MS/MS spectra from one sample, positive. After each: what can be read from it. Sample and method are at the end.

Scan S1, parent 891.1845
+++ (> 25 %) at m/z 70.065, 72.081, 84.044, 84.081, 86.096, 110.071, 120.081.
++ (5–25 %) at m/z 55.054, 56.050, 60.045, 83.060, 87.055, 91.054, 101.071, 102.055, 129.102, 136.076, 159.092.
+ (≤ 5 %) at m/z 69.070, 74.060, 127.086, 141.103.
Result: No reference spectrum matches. Formula: undetermined. By mass alone: 159.092 C10H11N2+, 136.076 C8H10NO+, 129.102 C6H13N2O+, 120.081 C8H10N+, 110.071 C5H8N3+, 102.055 C4H8NO2+, 101.071 C4H9N2O+, 91.054 C7H7+, 87.055 C3H7N2O+, 86.096 C5H12N+, 84.081 C5H10N+, 84.044 C4H6NO+, 83.060 C4H7N2+, 72.081 C4H10N+, 70.065 C4H8N+, 60.045 C2H6NO+, 56.050 C3H6N+, 55.054 C4H7+. RT 5.0 min.

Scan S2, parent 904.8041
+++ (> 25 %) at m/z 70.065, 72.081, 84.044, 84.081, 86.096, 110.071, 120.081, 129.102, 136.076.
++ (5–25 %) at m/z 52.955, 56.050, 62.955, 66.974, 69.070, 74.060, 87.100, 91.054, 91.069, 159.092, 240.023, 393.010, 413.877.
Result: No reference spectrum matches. Formula: undetermined. By mass alone: 159.092 C10H11N2+, 136.076 C8H10NO+, 129.102 C6H13N2O+, 120.081 C8H10N+, 110.071 C5H8N3+, 91.054 C7H7+, 86.096 C5H12N+, 84.081 C5H10N+, 84.044 C4H6NO+, 74.060 C3H8NO+, 72.081 C4H10N+, 70.065 C4H8N+, 69.070 C5H9+, 56.050 C3H6N+. RT 5.1 min.

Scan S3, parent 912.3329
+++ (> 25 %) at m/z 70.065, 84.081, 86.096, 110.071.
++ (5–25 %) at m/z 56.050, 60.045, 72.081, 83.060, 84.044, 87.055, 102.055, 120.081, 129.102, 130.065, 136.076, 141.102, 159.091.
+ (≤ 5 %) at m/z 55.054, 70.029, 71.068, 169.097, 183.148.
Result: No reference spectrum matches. Formula: undetermined. By mass alone: 159.091 C10H11N2+, 141.102 C7H13N2O+, 136.076 C8H10NO+, 130.065 C9H8N+, 129.102 C6H13N2O+, 120.081 C8H10N+, 110.071 C5H8N3+, 102.055 C4H8NO2+, 87.055 C3H7N2O+, 86.096 C5H12N+, 84.081 C5H10N+, 84.044 C4H6NO+, 83.060 C4H7N2+, 72.081 C4H10N+, 70.065 C4H8N+, 60.045 C2H6NO+, 56.050 C3H6N+. RT 4.9 min.

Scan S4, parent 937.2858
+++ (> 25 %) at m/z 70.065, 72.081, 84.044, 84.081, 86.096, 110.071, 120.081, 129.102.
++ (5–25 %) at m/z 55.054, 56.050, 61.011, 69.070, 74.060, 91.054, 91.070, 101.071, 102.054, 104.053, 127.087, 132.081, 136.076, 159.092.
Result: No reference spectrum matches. Formula: undetermined. By mass alone: 159.092 C10H11N2+, 136.076 C8H10NO+, 132.081 C9H10N+, 129.102 C6H13N2O+, 127.087 C6H11N2O+, 120.081 C8H10N+, 110.071 C5H8N3+, 102.054 C4H8NO2+, 101.071 C4H9N2O+, 91.054 C7H7+, 86.096 C5H12N+, 84.081 C5H10N+, 84.044 C4H6NO+, 74.060 C3H8NO+, 72.081 C4H10N+, 70.065 C4H8N+, 69.070 C5H9+, 56.050 C3H6N+, 55.054 C4H7+. RT 5.1 min.

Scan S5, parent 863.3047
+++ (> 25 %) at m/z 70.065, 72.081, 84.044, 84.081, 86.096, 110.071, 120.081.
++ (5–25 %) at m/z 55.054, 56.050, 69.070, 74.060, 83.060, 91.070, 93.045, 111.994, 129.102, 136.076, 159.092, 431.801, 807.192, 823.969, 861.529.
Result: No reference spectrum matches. Formula: undetermined. By mass alone: 159.092 C10H11N2+, 136.076 C8H10NO+, 129.102 C6H13N2O+, 120.081 C8H10N+, 110.071 C5H8N3+, 93.045 C5H5N2+, 86.096 C5H12N+, 84.081 C5H10N+, 84.044 C4H6NO+, 83.060 C4H7N2+, 74.060 C3H8NO+, 72.081 C4H10N+, 70.065 C4H8N+, 69.070 C5H9+, 56.050 C3H6N+, 55.054 C4H7+. RT 5.0 min.

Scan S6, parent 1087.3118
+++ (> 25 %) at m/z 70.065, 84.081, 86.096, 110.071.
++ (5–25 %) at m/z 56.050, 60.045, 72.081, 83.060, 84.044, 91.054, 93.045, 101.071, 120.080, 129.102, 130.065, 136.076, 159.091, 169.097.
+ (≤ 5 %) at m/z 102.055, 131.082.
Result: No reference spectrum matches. Formula: undetermined. By mass alone: 169.097 C8H13N2O2+, 159.091 C10H11N2+, 136.076 C8H10NO+, 130.065 C9H8N+, 129.102 C6H13N2O+, 120.080 C8H10N+, 110.071 C5H8N3+, 101.071 C4H9N2O+, 93.045 C5H5N2+, 91.054 C7H7+, 86.096 C5H12N+, 84.081 C5H10N+, 84.044 C4H6NO+, 83.060 C4H7N2+, 72.081 C4H10N+, 70.065 C4H8N+, 60.045 C2H6NO+, 56.050 C3H6N+. RT 4.9 min.

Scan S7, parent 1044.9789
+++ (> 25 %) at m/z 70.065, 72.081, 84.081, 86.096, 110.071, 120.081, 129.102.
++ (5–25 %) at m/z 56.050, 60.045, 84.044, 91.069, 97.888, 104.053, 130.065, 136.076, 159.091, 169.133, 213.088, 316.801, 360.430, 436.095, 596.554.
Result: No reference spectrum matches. Formula: undetermined. By mass alone: 159.091 C10H11N2+, 136.076 C8H10NO+, 130.065 C9H8N+, 129.102 C6H13N2O+, 120.081 C8H10N+, 110.071 C5H8N3+, 86.096 C5H12N+, 84.081 C5H10N+, 84.044 C4H6NO+, 72.081 C4H10N+, 70.065 C4H8N+, 60.045 C2H6NO+, 56.050 C3H6N+. RT 5.6 min.

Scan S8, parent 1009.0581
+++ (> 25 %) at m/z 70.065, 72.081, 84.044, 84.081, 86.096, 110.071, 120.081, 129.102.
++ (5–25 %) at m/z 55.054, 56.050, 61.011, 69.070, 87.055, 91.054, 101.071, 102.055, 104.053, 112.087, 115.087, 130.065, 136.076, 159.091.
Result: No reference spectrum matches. Formula: undetermined. By mass alone: 159.091 C10H11N2+, 136.076 C8H10NO+, 130.065 C9H8N+, 129.102 C6H13N2O+, 120.081 C8H10N+, 115.087 C5H11N2O+, 112.087 C5H10N3+, 110.071 C5H8N3+, 102.055 C4H8NO2+, 101.071 C4H9N2O+, 91.054 C7H7+, 87.055 C3H7N2O+, 86.096 C5H12N+, 84.081 C5H10N+, 84.044 C4H6NO+, 72.081 C4H10N+, 70.065 C4H8N+, 69.070 C5H9+, 56.050 C3H6N+, 55.054 C4H7+. RT 5.1 min.

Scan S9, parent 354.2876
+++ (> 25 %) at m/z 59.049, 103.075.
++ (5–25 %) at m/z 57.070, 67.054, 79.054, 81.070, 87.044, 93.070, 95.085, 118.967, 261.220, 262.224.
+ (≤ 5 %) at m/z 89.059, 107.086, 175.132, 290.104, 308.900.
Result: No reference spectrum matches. Formula: undetermined. By mass alone: 103.075 C5H11O2+, 95.085 C7H11+, 93.070 C7H9+, 87.044 C4H7O2+, 81.070 C6H9+, 79.054 C6H7+, 67.054 C5H7+, 59.049 C3H7O+, 57.070 C4H9+. RT 7.1 min.

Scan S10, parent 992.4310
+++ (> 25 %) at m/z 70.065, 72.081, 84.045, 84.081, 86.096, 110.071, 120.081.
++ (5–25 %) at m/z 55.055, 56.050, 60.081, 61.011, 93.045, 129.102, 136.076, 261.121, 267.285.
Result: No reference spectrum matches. Formula: undetermined. By mass alone: 129.102 C6H13N2O+, 120.081 C8H10N+, 110.071 C5H8N3+, 93.045 C5H5N2+, 86.096 C5H12N+, 84.081 C5H10N+, 84.045 C4H6NO+, 72.081 C4H10N+, 70.065 C4H8N+, 60.081 C3H10N+, 56.050 C3H6N+, 55.055 C4H7+. RT 5.6 min.

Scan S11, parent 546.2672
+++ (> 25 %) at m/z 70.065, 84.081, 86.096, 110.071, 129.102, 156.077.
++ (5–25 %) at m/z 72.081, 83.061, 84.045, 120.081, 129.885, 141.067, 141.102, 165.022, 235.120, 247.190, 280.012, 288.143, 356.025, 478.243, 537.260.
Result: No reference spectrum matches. Formula: undetermined. By mass alone: 156.077 C6H10N3O2+, 141.102 C7H13N2O+, 129.102 C6H13N2O+, 110.071 C5H8N3+, 86.096 C5H12N+, 84.081 C5H10N+, 84.045 C4H6NO+, 83.061 C4H7N2+, 72.081 C4H10N+, 70.065 C4H8N+. RT 3.5 min.

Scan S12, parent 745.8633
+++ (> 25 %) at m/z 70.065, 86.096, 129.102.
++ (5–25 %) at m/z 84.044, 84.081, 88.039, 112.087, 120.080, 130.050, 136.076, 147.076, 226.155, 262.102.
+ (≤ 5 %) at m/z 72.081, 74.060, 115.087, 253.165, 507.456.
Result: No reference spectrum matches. Formula: undetermined. By mass alone: 147.076 C5H11N2O3+, 130.050 C5H8NO3+, 129.102 C6H13N2O+, 120.080 C8H10N+, 112.087 C5H10N3+, 88.039 C3H6NO2+, 86.096 C5H12N+, 84.081 C5H10N+, 84.044 C4H6NO+, 70.065 C4H8N+. RT 3.7 min.

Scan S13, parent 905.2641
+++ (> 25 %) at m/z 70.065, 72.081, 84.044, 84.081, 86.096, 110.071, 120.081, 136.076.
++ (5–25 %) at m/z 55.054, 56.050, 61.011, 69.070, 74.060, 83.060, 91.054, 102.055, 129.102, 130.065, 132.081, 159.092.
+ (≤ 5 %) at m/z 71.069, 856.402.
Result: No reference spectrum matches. Formula: undetermined. By mass alone: 159.092 C10H11N2+, 136.076 C8H10NO+, 132.081 C9H10N+, 130.065 C9H8N+, 129.102 C6H13N2O+, 120.081 C8H10N+, 110.071 C5H8N3+, 102.055 C4H8NO2+, 91.054 C7H7+, 86.096 C5H12N+, 84.081 C5H10N+, 84.044 C4H6NO+, 83.060 C4H7N2+, 74.060 C3H8NO+, 72.081 C4H10N+, 70.065 C4H8N+, 69.070 C5H9+, 56.050 C3H6N+, 55.054 C4H7+. RT 5.1 min.

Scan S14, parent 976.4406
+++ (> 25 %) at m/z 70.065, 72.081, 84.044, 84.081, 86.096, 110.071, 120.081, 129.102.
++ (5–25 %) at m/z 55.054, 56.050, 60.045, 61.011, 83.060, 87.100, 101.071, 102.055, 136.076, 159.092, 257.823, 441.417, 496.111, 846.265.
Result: Tentative composition C50H63N7NaO12+. This ion alone may not settle the call. RT 5.1 min.
Peaks:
  55.054: C4H7+
  56.050: C3H6N+
  60.045: C2H6NO+
  70.065: C4H8N+
  72.081: C4H10N+
  83.060: C4H7N2+
  84.044: C4H6NO+
  84.081: C5H10N+
  86.096: C5H12N+
  101.071: C4H9N2O+
  102.055: C4H8NO2+
  110.071: C5H8N3+
  120.081: C8H10N+
  129.102: C6H13N2O+
  136.076: C8H10NO+
  159.092: C10H11N2+

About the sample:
Source: Mus musculus
Mass spectrometer: Q Exactive
Genotype: Baat knockout
Extract: 70% methanol
Material: feces
Data set: BAAT knockout mouse metabolome
